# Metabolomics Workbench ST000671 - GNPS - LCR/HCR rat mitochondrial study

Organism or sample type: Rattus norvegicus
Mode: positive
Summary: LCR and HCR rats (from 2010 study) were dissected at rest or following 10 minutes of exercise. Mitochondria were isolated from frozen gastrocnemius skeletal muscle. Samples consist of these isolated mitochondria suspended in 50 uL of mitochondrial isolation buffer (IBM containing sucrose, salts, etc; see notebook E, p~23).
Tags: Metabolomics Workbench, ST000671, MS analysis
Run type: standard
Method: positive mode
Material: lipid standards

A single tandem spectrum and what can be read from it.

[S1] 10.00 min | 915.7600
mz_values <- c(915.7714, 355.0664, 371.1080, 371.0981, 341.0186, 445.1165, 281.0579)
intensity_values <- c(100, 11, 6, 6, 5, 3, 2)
Reads as siloxane background ion.
